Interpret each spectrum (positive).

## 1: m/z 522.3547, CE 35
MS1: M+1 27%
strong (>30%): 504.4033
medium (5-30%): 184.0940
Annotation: Ion formula probably C26H53NO7P+. This scan alone may not settle the call. Some main peaks are unassigned, so the spectrum may be mixed. Observed at 5590 s.

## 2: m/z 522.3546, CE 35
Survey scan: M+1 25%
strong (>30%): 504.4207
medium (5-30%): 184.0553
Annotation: Ion formula probably C26H53NO7P+. This scan alone may not settle the call. Some main peaks are unassigned, so the spectrum may be mixed. Observed at 5591 s.

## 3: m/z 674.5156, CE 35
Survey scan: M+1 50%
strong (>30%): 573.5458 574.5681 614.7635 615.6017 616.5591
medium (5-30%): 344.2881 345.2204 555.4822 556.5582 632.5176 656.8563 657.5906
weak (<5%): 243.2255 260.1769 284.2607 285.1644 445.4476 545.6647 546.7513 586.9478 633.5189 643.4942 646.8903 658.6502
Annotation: Reads as inorganic or metal-containing ion. Confidence 0.65. Observed at 5556 s.

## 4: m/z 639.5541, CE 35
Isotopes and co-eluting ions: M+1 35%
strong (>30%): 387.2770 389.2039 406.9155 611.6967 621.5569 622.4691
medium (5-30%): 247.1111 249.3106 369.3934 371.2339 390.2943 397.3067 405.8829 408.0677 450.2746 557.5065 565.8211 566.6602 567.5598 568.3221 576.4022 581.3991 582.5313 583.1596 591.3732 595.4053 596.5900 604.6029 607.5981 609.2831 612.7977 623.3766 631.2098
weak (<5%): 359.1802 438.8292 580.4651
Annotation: Ion formula probably C39H75O6+. This scan alone may not settle the call. Some main peaks are unassigned, so the spectrum may be mixed. Observed at 5555 s.

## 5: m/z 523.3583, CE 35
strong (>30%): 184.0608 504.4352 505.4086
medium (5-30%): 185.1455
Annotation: Ion formula probably C26H53NO7P+. The selected precursor is its M+1 isotope peak. Observed at 5605 s.

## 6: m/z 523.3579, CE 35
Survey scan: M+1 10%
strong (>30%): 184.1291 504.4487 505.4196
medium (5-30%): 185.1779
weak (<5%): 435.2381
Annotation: Ion formula probably C26H53NO7P+. The selected precursor is its M+1 isotope peak. Observed at 5580 s.

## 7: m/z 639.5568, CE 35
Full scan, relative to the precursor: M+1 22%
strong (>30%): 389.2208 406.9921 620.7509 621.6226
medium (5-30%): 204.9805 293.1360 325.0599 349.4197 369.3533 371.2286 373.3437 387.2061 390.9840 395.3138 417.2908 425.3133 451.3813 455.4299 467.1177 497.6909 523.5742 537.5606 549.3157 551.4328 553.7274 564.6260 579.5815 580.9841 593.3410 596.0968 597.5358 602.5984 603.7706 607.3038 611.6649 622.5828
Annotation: Ion formula probably C39H75O6+. This scan alone may not settle the call. Some main peaks are unassigned, so the spectrum may be mixed. Observed at 5594 s.

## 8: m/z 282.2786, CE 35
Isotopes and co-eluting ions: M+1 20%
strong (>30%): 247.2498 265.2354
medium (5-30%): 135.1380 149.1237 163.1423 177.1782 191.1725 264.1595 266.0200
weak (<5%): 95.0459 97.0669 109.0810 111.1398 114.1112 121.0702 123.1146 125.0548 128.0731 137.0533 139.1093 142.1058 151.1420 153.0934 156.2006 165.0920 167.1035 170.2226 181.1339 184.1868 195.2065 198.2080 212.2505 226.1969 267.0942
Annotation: Ion formula C18H36NO+; adduct and structure open. This scan alone may not settle the call. Some main peaks are unassigned, so the spectrum may be mixed. Observed at 5524 s.

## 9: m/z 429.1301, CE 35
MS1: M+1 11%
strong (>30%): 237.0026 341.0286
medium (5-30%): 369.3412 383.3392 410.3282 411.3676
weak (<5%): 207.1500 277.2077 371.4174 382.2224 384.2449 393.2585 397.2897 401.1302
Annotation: Tentative formulas, best first: C21H21N2O8+ (34% of fragment height). Observed at 5603 s.

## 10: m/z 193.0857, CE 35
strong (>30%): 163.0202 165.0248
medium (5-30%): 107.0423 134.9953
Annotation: Ion formula probably C11H13O3+. Some main peaks are unassigned, so the spectrum may be mixed. Observed at 5599 s.

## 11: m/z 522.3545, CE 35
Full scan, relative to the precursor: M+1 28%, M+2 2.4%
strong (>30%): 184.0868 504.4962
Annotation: Ion formula probably C26H53NO7P+. This scan alone may not settle the call. Some main peaks are unassigned, so the spectrum may be mixed. Observed at 5588 s.

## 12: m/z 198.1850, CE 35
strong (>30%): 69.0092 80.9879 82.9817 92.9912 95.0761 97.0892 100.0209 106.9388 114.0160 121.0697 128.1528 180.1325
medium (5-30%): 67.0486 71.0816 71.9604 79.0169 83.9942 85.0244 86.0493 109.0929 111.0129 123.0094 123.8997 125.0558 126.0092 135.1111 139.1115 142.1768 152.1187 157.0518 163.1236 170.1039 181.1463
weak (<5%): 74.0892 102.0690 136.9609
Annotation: Ion formula probably C12H24NO+. Some main peaks are unassigned, so the spectrum may be mixed. Observed at 5521 s.

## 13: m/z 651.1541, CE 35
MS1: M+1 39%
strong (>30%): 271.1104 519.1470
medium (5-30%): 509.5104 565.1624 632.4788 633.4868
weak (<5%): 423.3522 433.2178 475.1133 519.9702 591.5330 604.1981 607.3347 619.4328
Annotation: Tentative formulas, best first: C33H33O10P2+ (47% of fragment height). Observed at 5590 s.

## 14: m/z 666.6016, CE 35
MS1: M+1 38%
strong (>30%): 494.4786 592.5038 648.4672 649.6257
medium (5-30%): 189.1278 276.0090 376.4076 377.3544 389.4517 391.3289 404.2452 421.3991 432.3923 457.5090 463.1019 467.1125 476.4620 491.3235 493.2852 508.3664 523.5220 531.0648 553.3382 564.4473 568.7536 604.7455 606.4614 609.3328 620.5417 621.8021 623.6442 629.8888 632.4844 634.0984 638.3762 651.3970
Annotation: Ion formula probably C41H80NO5+. This scan alone may not settle the call. Some main peaks are unassigned, so the spectrum may be mixed. Observed at 5604 s.

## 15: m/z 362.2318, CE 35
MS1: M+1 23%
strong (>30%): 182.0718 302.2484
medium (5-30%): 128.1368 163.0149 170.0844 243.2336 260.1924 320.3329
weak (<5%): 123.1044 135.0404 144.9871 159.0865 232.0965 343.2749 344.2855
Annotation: Ion formula probably C21H32NO4+. This scan alone may not settle the call. Confidence 0.72. Observed at 5555 s.
Assigned peaks: 182.0718 C13H10O+•

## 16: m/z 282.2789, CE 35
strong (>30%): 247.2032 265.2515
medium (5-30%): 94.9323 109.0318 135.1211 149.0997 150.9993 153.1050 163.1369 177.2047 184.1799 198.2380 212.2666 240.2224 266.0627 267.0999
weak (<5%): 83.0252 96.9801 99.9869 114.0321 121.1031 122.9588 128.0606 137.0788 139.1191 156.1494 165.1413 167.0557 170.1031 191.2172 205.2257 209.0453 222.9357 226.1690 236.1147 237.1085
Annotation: Ion formula probably C18H36NO+. Some main peaks are unassigned, so the spectrum may be mixed. Observed at 5583 s.

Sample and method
Listed for the study as a whole: Petroselinum crispum, blank sample
Acquired on: LTQ-FT (Thermo Fisher Scientific)
Run details: tissue: root; organism: Petroselinum crispum; treatment: cultivation shelf grown; cultivar: Paramount
Title: LC-MS analysis of parsley
Repository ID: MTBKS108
